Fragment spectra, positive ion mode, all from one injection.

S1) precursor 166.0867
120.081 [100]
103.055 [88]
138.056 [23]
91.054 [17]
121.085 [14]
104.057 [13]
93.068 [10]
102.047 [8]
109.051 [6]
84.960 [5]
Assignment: [M+H]+ of C9H11NO2, probably Phenylalanine, NC(Cc1ccccc1)C(=O)O. Class: Carboxylic acids and derivatives. It comes off at 0.5 min.
Peak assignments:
  91.054 = C7H7+ benzyl/tropylium
  93.068 = C7H9+ (*Cc1ccccc1)
  103.055 = C8H7+ (CH5NO2 lost)
  120.081 = C8H10N+ phenylalanine immonium
  138.056 = C7H8NO2+ (C2H4 lost)
Possible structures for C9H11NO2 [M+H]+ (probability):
  0.87 Phenylalanine, NC(Cc1ccccc1)C(=O)O
  0.13 other

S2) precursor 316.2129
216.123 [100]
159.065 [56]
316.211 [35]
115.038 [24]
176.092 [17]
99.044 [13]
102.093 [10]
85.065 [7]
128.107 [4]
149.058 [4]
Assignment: Tentatively COC(=O)CCC(=O)OCCN1C(C)(C)CC(O)CC1(C)C (C16H29NO5, [M+H]+). It comes off at 1.7 min.
Peak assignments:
  85.065 = C5H9O+
  99.044 = C5H7O2+
  102.093 = C5H12NO+
  115.038 = C5H7O3+
  128.107 = C7H14NO+ (C9H16O4 lost)
  149.058 = C9H9O2+ (C7H21NO3 lost)
  159.065 = C7H11O4+ (C9H19NO lost)
  176.092 = C7H14NO4+ (C9H16O lost)
  216.123 = C10H18NO4+ (C6H12O lost)
  316.211 = C16H30NO5+ (precursor)
Possible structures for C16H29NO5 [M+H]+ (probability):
  0.64 COC(=O)CCC(=O)OCCN1C(C)(C)CC(O)CC1(C)C
  0.06 C=C(CC(=O)OC)OOCCN1C(C)(C)CC(O)CC1(C)C
  0.03 COC(=O)CCC(=O)OCCN1C(C)(C)CCC(O)C1(C)C
  0.27 other

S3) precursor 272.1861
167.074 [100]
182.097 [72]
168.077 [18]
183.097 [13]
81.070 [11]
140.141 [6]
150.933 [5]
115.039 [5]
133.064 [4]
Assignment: [M+H]+ of C17H22N2O, probably Doxylamine, CN(C)CCOC(C)(c1ccccc1)c1ccccn1. Class: Benzene and substituted derivatives. The selected precursor is its M+1 isotope peak. It comes off at 2.6 min.

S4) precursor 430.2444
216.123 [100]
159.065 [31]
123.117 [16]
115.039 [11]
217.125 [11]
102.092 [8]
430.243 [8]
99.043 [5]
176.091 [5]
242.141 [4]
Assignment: [M+H]+ of C21H35NO8, probably COC(=O)CCC(=O)OCCN1C(C)(C)CC(OC(=O)CCC(=O)OC)CC1(C)C. Class: Carboxylic acids and derivatives. It comes off at 3.4 min.
Peak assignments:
  99.043 = C5H7O2+
  102.092 = C5H12NO+
  115.039 = C5H7O3+ (*C(=O)CCC(=O)OC)
  123.117 = C9H15+
  159.065 = C7H11O4+ (*CCOC(=O)CCC(=O)OC)
  176.091 = C7H14NO4+
  216.123 = C10H18NO4+
  242.141 = C12H20NO4+ (C9H16O4 lost)
  430.243 = C21H36NO8+ (precursor)
Possible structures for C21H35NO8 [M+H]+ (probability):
  0.78 COC(=O)CCC(=O)OCCN1C(C)(C)CC(OC(=O)CCC(=O)OC)CC1(C)C
  0.22 other

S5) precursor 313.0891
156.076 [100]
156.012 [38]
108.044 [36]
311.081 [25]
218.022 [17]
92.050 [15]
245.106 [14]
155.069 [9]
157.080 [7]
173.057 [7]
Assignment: Tentatively Sulfadimethoxine, COc1cc(NS(=O)(=O)c2ccc(N)cc2)nc(OC)n1 (C12H14N4O4S, [M+H]+). The selected precursor is its M+2 isotope peak. It comes off at 3.9 min.

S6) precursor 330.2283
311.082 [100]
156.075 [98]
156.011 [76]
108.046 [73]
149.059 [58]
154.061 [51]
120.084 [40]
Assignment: Composition C17H32NO5+; not identified further. A better scan would help confirm this. Some main peaks are unassigned, so the spectrum may be mixed. It comes off at 3.9 min.

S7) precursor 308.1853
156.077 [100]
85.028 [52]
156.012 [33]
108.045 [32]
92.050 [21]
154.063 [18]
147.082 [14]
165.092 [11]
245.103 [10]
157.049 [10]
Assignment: Ion formula probably C17H26NO4+. It comes off at 3.9 min.
Peak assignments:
  85.028 = C4H5O2+
  92.050 = C6H6N+
  108.045 = C6H6NO+
  147.082 = C10H11O+ (C7H15NO3 lost)
  157.049 = C7H9O4+ (C10H17N lost)
  165.092 = C10H13O2+ (C7H13NO2 lost)

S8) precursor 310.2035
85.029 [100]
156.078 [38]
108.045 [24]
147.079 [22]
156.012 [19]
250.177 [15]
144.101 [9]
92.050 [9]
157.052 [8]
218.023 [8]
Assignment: Tentatively the lipid CAR 10:3 (C17H27NO4, [M+H]+). It comes off at 4.0 min.
Peak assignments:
  85.029 = C4H5O2+
  92.050 = C6H6N+
  108.045 = C6H6NO+
  144.101 = C7H14NO2+ (C10H14O2 lost)
  147.079 = C10H11O+ (C7H17NO3 lost)

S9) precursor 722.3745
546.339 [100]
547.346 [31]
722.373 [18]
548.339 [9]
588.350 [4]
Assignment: Likely formula C35H57NO13 ([M+Na]+, ion C35H57NNaO13+). Another ion of the same compound would help confirm this. It comes off at 4.3 min.
Peak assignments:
  546.339 = C29H49NNaO7+ (C6H8O6 lost)
  722.373 = C35H57NNaO13+ (precursor)

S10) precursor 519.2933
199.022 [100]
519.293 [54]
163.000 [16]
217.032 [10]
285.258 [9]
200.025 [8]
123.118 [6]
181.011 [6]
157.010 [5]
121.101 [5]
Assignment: [M+Na]+ of C27H44O8; probably Pregnanediol glucuronide, CC(O)C1CCC2C3CCC4CC(OC5OC(C(=O)O)C(O)C(O)C5O)CCC4(C)C3CCC12C or a near isomer. Class: Steroids and steroid derivatives. It comes off at 5.1 min.
Peak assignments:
  121.101 = C9H13+
  123.118 = C9H15+
  157.010 = C4H6NaO5+
  163.000 = C6H4NaO4+
  181.011 = C6H6NaO5+
  519.293 = C27H44NaO8+ (precursor)
Possible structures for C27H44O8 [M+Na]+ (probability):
  0.71 Pregnanediol glucuronide, CC(O)C1CCC2C3CCC4CC(OC5OC(C(=O)O)C(O)C(O)C5O)CCC4(C)C3CCC12C
  0.29 other

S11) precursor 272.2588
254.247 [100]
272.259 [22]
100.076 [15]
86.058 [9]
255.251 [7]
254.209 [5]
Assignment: Likely formula C16H33NO2 ([M+H]+, ion C16H34NO2+). It comes off at 5.4 min.
Peak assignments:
  100.076 = C5H10NO+ (C11H24O lost)
  254.247 = C16H32NO+ (H2O lost)
  272.259 = C16H34NO2+ (precursor)
Possible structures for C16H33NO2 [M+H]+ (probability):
  0.11 CCCCCCCCCCCCN1CCOC(O)C1 (in silico)
  0.89 other

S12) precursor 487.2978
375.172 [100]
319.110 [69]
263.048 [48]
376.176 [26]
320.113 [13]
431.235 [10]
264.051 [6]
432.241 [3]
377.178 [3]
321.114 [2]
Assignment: Tentatively CC(C)(C)c1cc2c(c(C(C)(C)C)c1)OP(=O)(O)Oc1c(cc(C(C)(C)C)cc1C(C)(C)C)C2 (C29H43O4P, [M+H]+). Class: Organic phosphoric acids and derivatives. It comes off at 7.7 min.
Peak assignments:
  319.110 = C17H20O4P+ (C12H24 lost)
  375.172 = C21H28O4P+ (C8H16 lost)
  431.235 = C25H36O4P+ (C4H8 lost)
Possible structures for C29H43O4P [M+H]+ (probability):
  0.58 CC(C)(C)c1cc2c(c(C(C)(C)C)c1)OP(=O)(O)Oc1c(cc(C(C)(C)C)cc1C(C)(C)C)C2
  0.42 other

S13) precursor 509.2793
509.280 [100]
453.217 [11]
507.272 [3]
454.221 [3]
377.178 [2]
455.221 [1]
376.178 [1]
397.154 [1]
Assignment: Tentatively CC(C)(C)c1cc2c(c(C(C)(C)C)c1)OP(=O)(O)Oc1c(cc(C(C)(C)C)cc1C(C)(C)C)C2 (C29H43O4P, [M+Na]+). Another ion of the same compound would help confirm this. It comes off at 7.7 min.
Peak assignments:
  397.154 = C21H27NaO4P+ (C8H16 lost)
  453.217 = C25H35NaO4P+ (C4H8 lost)
  509.280 = C29H43NaO4P+ (precursor)

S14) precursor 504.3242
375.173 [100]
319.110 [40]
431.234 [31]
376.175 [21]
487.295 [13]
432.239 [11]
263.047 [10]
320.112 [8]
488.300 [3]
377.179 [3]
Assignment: Ion formula probably C29H47NO4P+. It comes off at 7.7 min.
Peak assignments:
  319.110 = C17H20O4P+ (C12H27N lost)
  375.173 = C21H28O4P+ (C8H19N lost)
  431.234 = C25H36O4P+ (C4H11N lost)
  487.295 = C29H44O4P+ (NH3 lost)
Possible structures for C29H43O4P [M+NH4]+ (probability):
  0.49 CC(C)(C)c1cc2c(c(C(C)(C)C)c1)OP(=O)(O)Oc1c(cc(C(C)(C)C)cc1C(C)(C)C)C2
  0.51 other

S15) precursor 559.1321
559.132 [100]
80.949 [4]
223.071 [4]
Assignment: Likely siloxane background ion. A better scan would help confirm this. It comes off at 8.5 min.

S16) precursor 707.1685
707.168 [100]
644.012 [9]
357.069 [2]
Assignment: Likely siloxane background ion. A better scan would help confirm this. It comes off at 9.5 min.

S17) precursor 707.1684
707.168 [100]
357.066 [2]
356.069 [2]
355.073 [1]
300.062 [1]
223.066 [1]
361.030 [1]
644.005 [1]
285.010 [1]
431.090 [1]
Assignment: Likely siloxane background ion. A better scan would help confirm this. It comes off at 9.6 min.

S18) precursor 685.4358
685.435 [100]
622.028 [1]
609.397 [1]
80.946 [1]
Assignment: Ion formula probably C42H63NaO4P+. Another ion of the same compound would help confirm this. It comes off at 11.4 min.

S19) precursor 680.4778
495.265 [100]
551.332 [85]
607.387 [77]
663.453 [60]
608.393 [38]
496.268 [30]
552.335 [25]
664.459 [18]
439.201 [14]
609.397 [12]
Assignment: Ion formula probably C42H67NO4P+. It comes off at 11.4 min.
Peak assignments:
  439.201 = C26H32O4P+
  495.265 = C30H40O4P+ (C12H27N lost)
  551.332 = C34H48O4P+ (C8H19N lost)
  607.387 = C38H56O4P+ (C4H11N lost)
  663.453 = C42H64O4P+ (NH3 lost)

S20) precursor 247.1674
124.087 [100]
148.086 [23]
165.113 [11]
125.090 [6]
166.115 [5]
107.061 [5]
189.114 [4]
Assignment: Ion formula probably C12H19N6+. It comes off at 12.2 min.
Peak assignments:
  107.061 = C6H7N2+ (C6H12N4 lost)
  124.087 = C6H10N3+ (C6H9N3 lost)
  148.086 = C8H10N3+ (C4H9N3 lost)
  165.113 = C8H13N4+ (C4H6N2 lost)
  189.114 = C10H13N4+ (C2H6N2 lost)

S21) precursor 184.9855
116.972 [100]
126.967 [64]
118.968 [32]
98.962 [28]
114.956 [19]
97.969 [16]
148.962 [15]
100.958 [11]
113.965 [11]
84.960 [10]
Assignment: Likely inorganic or metal-containing ion. It comes off at 12.2 min.

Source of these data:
Acquired on: maXis
Study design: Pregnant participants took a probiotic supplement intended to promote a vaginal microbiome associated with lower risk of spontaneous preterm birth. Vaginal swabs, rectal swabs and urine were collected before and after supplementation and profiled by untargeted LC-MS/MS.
Run details: method: C18 RP-UHPLC, positive, Bruker maXis Impact; run type: blank
Title: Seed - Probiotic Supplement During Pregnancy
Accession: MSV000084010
